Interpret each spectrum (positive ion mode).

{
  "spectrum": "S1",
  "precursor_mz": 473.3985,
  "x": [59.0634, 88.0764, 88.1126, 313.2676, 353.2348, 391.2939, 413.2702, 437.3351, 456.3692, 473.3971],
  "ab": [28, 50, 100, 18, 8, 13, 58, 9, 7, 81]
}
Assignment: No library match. No confident formula. Low-mass fragments fit 88.1126 C5H14N+, 88.0764 C4H10NO+. Retention 3.4 min.

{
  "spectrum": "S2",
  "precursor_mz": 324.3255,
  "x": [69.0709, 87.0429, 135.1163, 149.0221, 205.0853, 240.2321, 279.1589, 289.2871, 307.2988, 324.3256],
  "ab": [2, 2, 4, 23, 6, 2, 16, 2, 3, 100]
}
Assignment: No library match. No confident formula. Precursor loses NH3 to 307.2988. Low-mass fragments fit 87.0429 C4H7O2+, 69.0709 C5H9+. Retention 4.1 min.

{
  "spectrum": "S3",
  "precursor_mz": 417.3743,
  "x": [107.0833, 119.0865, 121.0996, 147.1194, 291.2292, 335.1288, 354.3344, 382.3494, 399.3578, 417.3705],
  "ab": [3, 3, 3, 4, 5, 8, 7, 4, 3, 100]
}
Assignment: Ion formula probably C28H49O2+. Retention 4.0 min.

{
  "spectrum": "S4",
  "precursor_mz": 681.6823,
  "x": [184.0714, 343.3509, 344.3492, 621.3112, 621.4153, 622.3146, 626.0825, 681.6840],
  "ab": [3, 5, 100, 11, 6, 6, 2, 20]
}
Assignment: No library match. Ranked ion formulas (unconfirmed): C43H89N2O3+ (43% of fragment height). Retention 4.6 min.

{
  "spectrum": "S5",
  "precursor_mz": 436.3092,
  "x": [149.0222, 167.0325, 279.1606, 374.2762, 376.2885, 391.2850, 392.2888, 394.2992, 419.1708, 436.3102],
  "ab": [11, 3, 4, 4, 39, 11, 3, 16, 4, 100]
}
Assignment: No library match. Ranked ion formulas (unconfirmed): C22H46NO5S+ (62% of fragment height). Precursor loses C2H2O to 394.2992, CH3NO to 391.2850, C2H4O2 to 376.2885. Retention 4.6 min.

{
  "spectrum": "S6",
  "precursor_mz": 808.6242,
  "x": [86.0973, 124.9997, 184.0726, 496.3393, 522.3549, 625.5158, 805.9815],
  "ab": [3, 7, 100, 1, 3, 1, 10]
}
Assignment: Ion formula probably C47H87NO7P+. Likely class: Glycerophospholipids. (p = 0.87). Retention 6.4 min.

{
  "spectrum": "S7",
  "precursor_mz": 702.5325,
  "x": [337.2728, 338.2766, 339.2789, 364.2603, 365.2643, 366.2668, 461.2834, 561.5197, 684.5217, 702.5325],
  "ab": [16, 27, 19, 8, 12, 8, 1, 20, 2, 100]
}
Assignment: Ion formula probably C39H75NO7P+. What was isolated is the M+2 isotope of that ion. (p = 0.71). Retention 6.8 min.

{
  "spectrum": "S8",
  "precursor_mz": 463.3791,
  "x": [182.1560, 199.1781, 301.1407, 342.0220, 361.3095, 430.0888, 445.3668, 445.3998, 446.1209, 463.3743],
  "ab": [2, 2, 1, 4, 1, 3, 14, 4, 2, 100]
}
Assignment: Assigned ions: 445.3668 C29H49O3+, 361.3095 C24H41O2+. Ion formula probably C29H51O4+. Retention 3.3 min.

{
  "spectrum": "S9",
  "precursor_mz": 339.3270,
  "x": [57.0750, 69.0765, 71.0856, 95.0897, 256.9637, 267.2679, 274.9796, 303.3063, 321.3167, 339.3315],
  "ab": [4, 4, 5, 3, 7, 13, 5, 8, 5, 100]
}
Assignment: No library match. No confident formula. Precursor loses H2O to 321.3167, 2 H2O to 303.3063. Low-mass fragments fit 71.0856 C5H11+. Retention 5.0 min.

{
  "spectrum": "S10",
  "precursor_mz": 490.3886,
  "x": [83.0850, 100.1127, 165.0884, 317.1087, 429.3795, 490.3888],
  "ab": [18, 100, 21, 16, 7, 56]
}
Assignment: Ion C30H52NO4+, likely [M+H]+ of C30H51NO4; structure open. This scan alone may not settle the call. (p = 0.75). Retention 5.5 min.

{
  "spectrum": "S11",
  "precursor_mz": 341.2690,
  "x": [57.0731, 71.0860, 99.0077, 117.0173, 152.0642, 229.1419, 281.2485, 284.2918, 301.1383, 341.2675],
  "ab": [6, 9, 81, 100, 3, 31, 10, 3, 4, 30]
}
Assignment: Fragments: 281.2485 C18H33O2+, 229.1419 C12H21O4+, 117.0173 C4H5O4+, 99.0077 C4H3O3+, 71.0860 C5H11+. [M+H]+ of C20H36O4, probably Bis(2-ethylhexyl), CCCCC(CC)COC(=O)C=CC(=O)OCC(CC)CCCC. Likely class: Fatty Acyls. (p = 0.79). Retention 3.5 min.
Ranked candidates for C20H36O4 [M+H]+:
- Bis(2-ethylhexyl), CCCCC(CC)COC(=O)C=CC(=O)OCC(CC)CCCC: 79%
- not listed: 21%

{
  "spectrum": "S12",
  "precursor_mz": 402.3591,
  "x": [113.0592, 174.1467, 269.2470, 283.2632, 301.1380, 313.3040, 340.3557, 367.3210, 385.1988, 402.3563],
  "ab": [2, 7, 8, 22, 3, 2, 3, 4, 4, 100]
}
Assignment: Ion formula probably C23H48NO4+. This scan alone may not settle the call. (p = 0.78). Retention 3.2 min.

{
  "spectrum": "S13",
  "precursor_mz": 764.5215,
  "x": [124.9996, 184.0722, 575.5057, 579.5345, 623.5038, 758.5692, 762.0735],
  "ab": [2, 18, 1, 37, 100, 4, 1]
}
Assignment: The ion is C43H75NO8P+. Likely class: Glycerophospholipids. This scan alone may not settle the call. (p = 0.92). Retention 6.3 min.

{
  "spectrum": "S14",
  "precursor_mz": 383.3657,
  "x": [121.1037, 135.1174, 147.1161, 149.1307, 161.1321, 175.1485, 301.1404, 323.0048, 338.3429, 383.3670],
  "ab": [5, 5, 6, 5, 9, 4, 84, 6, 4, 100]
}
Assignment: Ion formula probably C28H47+. This scan alone may not settle the call. Retention 4.5 min.

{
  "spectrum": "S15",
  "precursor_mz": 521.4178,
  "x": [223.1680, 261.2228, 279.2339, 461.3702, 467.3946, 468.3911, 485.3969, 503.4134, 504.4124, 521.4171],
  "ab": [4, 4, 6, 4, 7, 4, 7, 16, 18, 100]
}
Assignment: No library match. No confident formula. Precursor loses 2 H2O to 485.3969. Retention 3.0 min.

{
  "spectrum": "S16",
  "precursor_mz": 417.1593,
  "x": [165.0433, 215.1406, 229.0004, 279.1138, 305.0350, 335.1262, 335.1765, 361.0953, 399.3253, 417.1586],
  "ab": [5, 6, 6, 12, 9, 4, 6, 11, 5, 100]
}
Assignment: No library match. Ranked ion formulas (unconfirmed): C20H25N4O4S+ (79% of fragment height). Precursor loses C4H8 to 361.0953. Retention 5.4 min.

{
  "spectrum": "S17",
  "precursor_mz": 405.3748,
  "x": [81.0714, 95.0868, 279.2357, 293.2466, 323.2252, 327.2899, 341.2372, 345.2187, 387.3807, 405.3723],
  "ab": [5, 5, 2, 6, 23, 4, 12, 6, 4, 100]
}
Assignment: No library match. No confident formula. Retention 3.2 min.

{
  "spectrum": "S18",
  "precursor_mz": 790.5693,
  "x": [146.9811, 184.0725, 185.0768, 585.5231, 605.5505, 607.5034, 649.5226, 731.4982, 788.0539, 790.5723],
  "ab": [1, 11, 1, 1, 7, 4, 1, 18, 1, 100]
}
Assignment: Likely the lipid PC O-38:7 (C46H80NO7P, [M+H]+). (p = 0.82). Retention 6.8 min.

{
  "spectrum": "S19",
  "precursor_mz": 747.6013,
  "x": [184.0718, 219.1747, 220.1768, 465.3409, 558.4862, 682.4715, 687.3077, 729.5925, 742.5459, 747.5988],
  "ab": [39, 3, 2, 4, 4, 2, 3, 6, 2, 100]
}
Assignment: Peaks explained: 729.5925 C41H82N2O6P+, 184.0718 C5H15NO4P+. Likely the lipid SM 36:1;O3 (C41H83N2O7P, [M+H]+). (p = 0.73). Retention 5.7 min.

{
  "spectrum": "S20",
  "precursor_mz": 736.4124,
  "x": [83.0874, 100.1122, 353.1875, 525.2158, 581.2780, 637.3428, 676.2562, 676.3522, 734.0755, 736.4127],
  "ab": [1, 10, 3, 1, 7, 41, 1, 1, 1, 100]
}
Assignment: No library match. Ranked ion formulas (unconfirmed): C35H62NO15+ (78% of fragment height). Low-mass fragments fit 100.1122 C6H14N+. Retention 3.4 min.

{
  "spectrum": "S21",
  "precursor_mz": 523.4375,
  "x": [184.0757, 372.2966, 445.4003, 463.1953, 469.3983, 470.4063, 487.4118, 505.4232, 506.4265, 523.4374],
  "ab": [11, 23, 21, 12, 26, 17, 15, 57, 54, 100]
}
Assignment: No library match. No confident formula. Precursor loses H2O to 505.4232, 2 H2O to 487.4118. Retention 3.1 min.

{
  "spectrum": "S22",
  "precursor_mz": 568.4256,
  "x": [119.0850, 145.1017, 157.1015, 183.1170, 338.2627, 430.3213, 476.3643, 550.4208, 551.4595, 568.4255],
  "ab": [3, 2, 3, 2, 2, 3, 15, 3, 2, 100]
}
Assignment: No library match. No confident formula. Low-mass fragments fit 157.1015 C12H13+, 145.1017 C11H13+, 119.0850 C9H11+. Retention 5.1 min.

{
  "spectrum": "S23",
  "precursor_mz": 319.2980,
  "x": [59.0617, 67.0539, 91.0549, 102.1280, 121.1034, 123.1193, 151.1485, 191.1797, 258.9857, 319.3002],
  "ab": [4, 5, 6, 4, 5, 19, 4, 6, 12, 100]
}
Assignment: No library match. No confident formula. Low-mass fragments fit 151.1485 C11H19+, 102.1280 C6H16N+, 91.0549 C7H7+, 67.0539 C5H7+. Commonly read as 91.0549 (benzyl or tropylium), though other structures fit. Retention 3.9 min.

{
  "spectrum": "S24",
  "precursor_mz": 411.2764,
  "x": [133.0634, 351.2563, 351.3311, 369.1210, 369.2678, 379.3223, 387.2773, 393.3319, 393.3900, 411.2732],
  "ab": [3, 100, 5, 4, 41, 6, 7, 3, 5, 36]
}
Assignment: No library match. Ranked ion formulas (unconfirmed): C24H35N4O2+ (66% of fragment height). Retention 4.3 min.

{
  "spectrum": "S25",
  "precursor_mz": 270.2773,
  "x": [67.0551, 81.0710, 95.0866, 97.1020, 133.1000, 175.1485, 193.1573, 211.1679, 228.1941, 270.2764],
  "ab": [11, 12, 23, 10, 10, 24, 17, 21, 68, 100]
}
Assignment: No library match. No confident formula. Low-mass fragments fit 67.0551 C5H7+. Retention 3.0 min.

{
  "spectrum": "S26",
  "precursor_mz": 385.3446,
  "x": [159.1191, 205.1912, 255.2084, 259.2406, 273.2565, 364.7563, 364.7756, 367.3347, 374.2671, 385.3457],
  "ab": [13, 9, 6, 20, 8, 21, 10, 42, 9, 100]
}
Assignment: Fragment formulas: 367.3347 C27H43+, 273.2565 C20H33+, 259.2406 C19H31+. Ion formula probably C27H45O+. Likely class: Steroids and steroid derivatives. (p = 0.66). Retention 5.6 min.

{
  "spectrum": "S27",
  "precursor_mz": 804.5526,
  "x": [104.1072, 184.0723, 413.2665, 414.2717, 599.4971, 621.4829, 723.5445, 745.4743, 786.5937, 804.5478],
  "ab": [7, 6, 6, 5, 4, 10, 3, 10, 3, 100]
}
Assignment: Main product ions: 745.4743 C43H70O8P+, 184.0723 C5H15NO4P+, 104.1072 C5H14NO+. Likely the lipid PC 38:7 (C46H78NO8P, [M+H]+). (p = 0.73). Retention 5.3 min.

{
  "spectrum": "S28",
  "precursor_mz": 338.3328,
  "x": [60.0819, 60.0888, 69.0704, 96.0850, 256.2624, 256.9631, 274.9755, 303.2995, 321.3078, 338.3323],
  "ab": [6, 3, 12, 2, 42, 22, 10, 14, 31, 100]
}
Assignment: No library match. No confident formula. Low-mass fragments fit 69.0704 C5H9+, 60.0819 C3H10N+. Retention 3.9 min.

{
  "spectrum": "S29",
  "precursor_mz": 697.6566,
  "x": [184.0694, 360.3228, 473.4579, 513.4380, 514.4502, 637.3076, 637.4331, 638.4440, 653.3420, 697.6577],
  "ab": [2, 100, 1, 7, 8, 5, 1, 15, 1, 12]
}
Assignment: Ion formula probably C44H86N2NaO2+. (p = 0.89). Retention 4.6 min.

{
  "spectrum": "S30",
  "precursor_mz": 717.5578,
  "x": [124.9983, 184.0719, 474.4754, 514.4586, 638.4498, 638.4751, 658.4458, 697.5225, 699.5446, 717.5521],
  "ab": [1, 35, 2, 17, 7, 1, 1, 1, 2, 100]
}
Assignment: Fragments: 699.5446 C39H76N2O6P+, 184.0719 C5H15NO4P+. Ion formula probably C39H78N2O7P+. (p = 0.66). Retention 5.1 min.

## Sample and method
Sample origin: Homo sapiens
Preparation in this study: Serum lipid extraction.
Method: LC-QTOF positive mode
Clinical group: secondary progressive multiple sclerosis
Material: serum
Data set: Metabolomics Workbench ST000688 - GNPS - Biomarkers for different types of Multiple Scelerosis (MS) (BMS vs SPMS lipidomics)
